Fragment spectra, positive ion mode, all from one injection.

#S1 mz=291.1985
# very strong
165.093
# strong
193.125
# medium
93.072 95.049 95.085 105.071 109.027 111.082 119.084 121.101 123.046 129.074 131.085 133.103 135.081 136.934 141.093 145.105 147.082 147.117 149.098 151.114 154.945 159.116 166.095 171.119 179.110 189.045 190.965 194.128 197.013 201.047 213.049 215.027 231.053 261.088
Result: Best ion formula, uncertain: C18H27O3+. This scan alone may not settle the call. Some main peaks are unassigned, so the spectrum may be mixed. It comes off at 6.4 min.

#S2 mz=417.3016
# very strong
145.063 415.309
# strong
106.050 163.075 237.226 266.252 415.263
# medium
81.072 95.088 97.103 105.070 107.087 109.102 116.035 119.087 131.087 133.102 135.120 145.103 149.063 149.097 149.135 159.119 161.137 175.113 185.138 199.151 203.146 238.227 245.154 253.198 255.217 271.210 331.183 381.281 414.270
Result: Mass differences fit 2 H2O to 381.281. Low-mass fragments fit 109.102 C8H13+, 107.087 C8H11+, 105.070 C8H9+. It comes off at 6.3 min.

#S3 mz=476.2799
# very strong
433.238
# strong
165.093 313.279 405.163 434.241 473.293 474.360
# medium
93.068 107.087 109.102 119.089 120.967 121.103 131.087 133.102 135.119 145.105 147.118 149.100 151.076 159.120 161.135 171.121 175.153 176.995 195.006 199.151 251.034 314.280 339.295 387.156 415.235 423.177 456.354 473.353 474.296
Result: Low-mass fragments fit 109.102 C8H13+. It comes off at 6.5 min.

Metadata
Species: Homo sapiens
MS platform: impact
Material: feces
Method: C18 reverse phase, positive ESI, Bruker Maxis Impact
Clinical group: type 1 diabetes
Extract: methanol-water (1:1)
Data set: SEED Grants - - Fecal
Repository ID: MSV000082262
